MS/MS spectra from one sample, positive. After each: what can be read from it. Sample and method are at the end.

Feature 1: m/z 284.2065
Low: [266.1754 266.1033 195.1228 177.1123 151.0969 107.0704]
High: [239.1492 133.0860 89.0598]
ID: Tentatively 3,6,9,12,15-Pentaoxaheptadecan-1-ol, CCOCCOCCOCCOCCOCCO (C12H26O6, [M+NH4]+). Class: Organooxygen compounds. (p = 0.55). It comes off at 2.3 min.
Peak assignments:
- 89.0598 = C4H9O2+
- 133.0860 = C6H13O3+
- 151.0969 = C6H15O4+
- 195.1228 = C8H19O5+ (C4H11NO lost)
- 239.1492 = C10H23O6+ (C2H7N lost)
Possible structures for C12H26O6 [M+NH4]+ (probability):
- 3,6,9,12,15-Pentaoxaheptadecan-1-ol, CCOCCOCCOCCOCCOCCO, p=0.55
- something else, p=0.45

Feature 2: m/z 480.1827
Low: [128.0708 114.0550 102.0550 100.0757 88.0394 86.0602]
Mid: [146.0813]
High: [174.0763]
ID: Candidate ion formulas, none certain: C18H30N3O12+ 0.83. Top candidate: [M+H]+ of C18H29N3O12. Under C18H30N3O12+: peaks explained: 174.0763 C7H12NO4+, 146.0813 C6H12NO3+, 128.0708 C6H10NO2+, 114.0550 C5H8NO2+, 102.0550 C4H8NO2+, 88.0394 C3H6NO2+, 86.0602 C4H8NO+. It comes off at 2.3 min.

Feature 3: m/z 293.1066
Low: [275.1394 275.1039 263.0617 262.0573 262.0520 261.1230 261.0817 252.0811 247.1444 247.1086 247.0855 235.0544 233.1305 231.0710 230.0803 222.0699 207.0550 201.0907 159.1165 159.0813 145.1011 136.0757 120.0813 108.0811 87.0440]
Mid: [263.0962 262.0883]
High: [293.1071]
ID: Candidate ion formulas, none certain: C13H17N4O2S+ 0.70. Top candidate: [M+H]+ of C13H16N4O2S. Under C13H17N4O2S+: fragments: 263.0962 C12H15N4OS+, 261.0817 C12H13N4OS+, 252.0811 C11H14N3O2S+, 235.0544 C11H11N2O2S+, 231.0710 C11H11N4S+, 222.0699 C10H12N3OS+. Mass differences fit CH2O to 263.0962. It comes off at 2.4 min.

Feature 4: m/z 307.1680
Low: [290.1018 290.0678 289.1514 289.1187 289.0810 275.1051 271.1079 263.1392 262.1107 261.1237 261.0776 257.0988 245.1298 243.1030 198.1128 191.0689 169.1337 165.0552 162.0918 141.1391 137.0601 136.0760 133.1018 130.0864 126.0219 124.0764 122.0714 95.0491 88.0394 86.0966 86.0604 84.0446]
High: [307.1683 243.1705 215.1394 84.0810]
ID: Candidate ion formulas, none certain: C13H27N2O4S+ 0.20. By mass alone: 169.1337 C9H17N2O+, 86.0604 C4H8NO+, 84.0810 C5H10N+, 84.0446 C4H6NO+. Commonly read as 84.0810 (lysine or pipecolate immonium), though other structures fit. It comes off at 2.4 min.

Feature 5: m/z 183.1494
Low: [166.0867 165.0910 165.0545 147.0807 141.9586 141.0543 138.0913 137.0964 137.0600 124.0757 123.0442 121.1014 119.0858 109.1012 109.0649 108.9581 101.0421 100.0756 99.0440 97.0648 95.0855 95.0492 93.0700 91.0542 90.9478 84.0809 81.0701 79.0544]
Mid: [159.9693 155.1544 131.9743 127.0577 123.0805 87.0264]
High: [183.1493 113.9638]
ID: Mass differences fit CO to 155.1544. By mass alone: 155.1544 C9H19N2+, 138.0913 C8H12NO+, 137.0964 C9H13O+, 123.0805 C8H11O+, 109.1012 C8H13+, 109.0649 C7H9O+, 100.0756 C5H10NO+, 95.0855 C7H11+, 95.0492 C6H7O+, 93.0700 C7H9+, 84.0809 C5H10N+, 81.0701 C6H9+. It comes off at 2.5 min.

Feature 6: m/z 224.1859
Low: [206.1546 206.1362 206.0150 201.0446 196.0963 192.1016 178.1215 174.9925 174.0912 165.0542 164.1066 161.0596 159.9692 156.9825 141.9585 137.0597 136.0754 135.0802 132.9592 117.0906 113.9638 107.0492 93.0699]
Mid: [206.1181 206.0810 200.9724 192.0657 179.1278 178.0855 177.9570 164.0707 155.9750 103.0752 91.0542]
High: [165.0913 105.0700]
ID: Best ion formula, uncertain: C10H26NO4+. The call may need more than this one scan. It comes off at 2.5 min.

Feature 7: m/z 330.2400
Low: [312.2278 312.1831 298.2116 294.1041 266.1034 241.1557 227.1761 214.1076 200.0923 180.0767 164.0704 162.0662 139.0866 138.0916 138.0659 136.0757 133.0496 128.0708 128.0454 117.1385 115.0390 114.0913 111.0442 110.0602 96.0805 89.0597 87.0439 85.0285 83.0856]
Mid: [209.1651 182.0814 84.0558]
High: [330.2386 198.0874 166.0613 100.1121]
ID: Best ion formula, uncertain: C16H32N3O4+. This scan alone may not settle the call. (p = 0.78). It comes off at 2.6 min.
Peak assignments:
- 84.0558 = C3H6N3+
- 87.0439 = C4H7O2+
- 100.1121 = C6H14N+
- 110.0602 = C6H8NO+
- 114.0913 = C6H12NO+
- 115.0390 = C5H7O3+
- 138.0659 = C6H8N3O+
- 164.0704 = C9H10NO2+
- 166.0613 = C7H8N3O2+
- 209.1651 = C12H21N2O+
- 214.1076 = C10H16NO4+
- 227.1761 = C12H23N2O2+
- 330.2386 = C16H32N3O4+ (precursor)

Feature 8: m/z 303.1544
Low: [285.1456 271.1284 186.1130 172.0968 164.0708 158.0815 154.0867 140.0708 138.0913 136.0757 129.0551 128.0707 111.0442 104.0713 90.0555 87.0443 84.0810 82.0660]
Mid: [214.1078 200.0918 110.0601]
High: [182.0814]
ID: Candidate ion formulas, none certain: C13H23N2O6+ 0.79. Top candidate: [M+H]+ of C13H22N2O6. Under C13H23N2O6+: main product ions: 285.1456 C13H21N2O5+, 271.1284 C12H19N2O5+, 214.1078 C10H16NO4+, 200.0918 C9H14NO4+, 182.0814 C9H12NO3+, 164.0708 C9H10NO2+, 138.0913 C8H12NO+, 136.0757 C8H10NO+, 128.0707 C6H10NO2+, 111.0442 C6H7O2+, 110.0601 C6H8NO+. It comes off at 2.6 min.

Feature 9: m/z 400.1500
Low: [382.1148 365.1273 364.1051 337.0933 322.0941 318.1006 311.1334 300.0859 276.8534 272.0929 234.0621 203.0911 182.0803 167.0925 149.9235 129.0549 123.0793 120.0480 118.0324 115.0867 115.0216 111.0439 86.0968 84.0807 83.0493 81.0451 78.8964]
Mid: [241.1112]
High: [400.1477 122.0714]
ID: By mass alone: 167.0925 C7H11N4O+, 122.0714 C6H8N3+. It comes off at 2.6 min.

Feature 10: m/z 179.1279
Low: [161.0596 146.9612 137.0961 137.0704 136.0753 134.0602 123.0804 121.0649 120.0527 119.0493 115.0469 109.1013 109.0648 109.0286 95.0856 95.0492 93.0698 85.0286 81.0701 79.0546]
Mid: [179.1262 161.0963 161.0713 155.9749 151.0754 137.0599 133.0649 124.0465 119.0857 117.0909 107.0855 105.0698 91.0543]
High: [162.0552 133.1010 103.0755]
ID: Likely formula C8H18O4 ([M+H]+, ion C8H19O4+). It comes off at 2.7 min.

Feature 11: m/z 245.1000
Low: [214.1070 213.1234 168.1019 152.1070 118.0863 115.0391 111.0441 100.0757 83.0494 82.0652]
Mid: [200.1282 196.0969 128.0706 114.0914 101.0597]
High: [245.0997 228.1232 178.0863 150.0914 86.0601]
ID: Composition C9H18NaO6+; not identified further. Another ion of the same compound would help confirm this. Some main peaks are unassigned, so the spectrum may be mixed. It comes off at 2.7 min.

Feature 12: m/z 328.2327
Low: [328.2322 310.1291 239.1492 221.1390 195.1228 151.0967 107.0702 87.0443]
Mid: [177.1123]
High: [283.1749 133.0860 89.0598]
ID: Tentatively CCOCCOCCOCCOCCOCCOCCO (C14H30O7, [M+NH4]+). Class: Organooxygen compounds. (p = 0.63). It comes off at 2.9 min.
Peak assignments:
- 89.0598 = C4H9O2+
- 133.0860 = C6H13O3+
- 177.1123 = C8H17O4+
- 195.1228 = C8H19O5+
- 239.1492 = C10H23O6+ (C4H11NO lost)
- 283.1749 = C12H27O7+ (C2H7N lost)
- 328.2322 = C14H34NO7+ (precursor)
Possible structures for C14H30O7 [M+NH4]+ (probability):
- CCOCCOCCOCCOCCOCCOCCO, p=0.63
- something else, p=0.37

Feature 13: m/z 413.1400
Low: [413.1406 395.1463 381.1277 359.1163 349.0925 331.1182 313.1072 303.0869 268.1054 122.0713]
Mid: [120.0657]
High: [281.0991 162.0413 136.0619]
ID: Likely N6-Threonylcarbamoyladenosine, CC(O)C(NC(=O)Nc1ncnc2c1ncn2C1OC(CO)C(O)C1O)C(=O)O (C15H20N6O8, [M+H]+). Class: Purine nucleosides. (p = 0.76). It comes off at 2.9 min.
Peak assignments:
- 120.0657 = C4H10NO3+
- 136.0619 = C5H6N5+ protonated adenine
- 162.0413 = C6H4N5O+
- 281.0991 = C10H13N6O4+
- 413.1406 = C15H21N6O8+ (precursor)
Possible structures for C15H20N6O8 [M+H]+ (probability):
- N6-Threonylcarbamoyladenosine, CC(O)C(NC(=O)Nc1ncnc2c1ncn2C1OC(CO)C(O)C1O)C(=O)O, p=0.76
- something else, p=0.24

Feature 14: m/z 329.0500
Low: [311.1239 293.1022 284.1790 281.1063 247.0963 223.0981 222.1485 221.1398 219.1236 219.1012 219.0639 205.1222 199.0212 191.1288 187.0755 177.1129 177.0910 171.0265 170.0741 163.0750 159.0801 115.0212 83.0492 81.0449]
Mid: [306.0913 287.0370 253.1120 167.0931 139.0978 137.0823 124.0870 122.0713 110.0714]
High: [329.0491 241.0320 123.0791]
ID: By mass alone: 124.0870 C6H10N3+, 122.0713 C6H8N3+, 110.0714 C5H8N3+, 83.0492 C5H7O+, 81.0449 C4H5N2+. Commonly read as 110.0714 (histidine immonium), though other structures fit. It comes off at 2.9 min.

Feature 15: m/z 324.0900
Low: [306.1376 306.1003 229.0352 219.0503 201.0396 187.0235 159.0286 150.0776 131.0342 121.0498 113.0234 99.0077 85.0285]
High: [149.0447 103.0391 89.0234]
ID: Candidate ion formulas, none certain: C15H18NO5S+ 0.62; C9H19NNaO10+ 0.37. Top candidate: [M+H]+ of C15H17NO5S. Under C15H18NO5S+: main product ions: 149.0447 C5H9O5+, 131.0342 C5H7O4+, 113.0234 C5H5O3+, 103.0391 C4H7O3+, 99.0077 C4H3O3+, 89.0234 C3H5O3+. It comes off at 3.0 min.

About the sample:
Source: Pseudo-nitzschia delicatissima
Acquired on: Q-Exactive
Study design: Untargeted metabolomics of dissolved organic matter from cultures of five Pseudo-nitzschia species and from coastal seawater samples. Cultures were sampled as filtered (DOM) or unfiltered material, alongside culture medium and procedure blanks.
Extract: filtered (DOM)
Material: culture dissolved organic matter
Title: Pseudonitzschia Metabolomes
Keywords: Pseudonitzschia, DOM, Non-targted metabolomics
Repository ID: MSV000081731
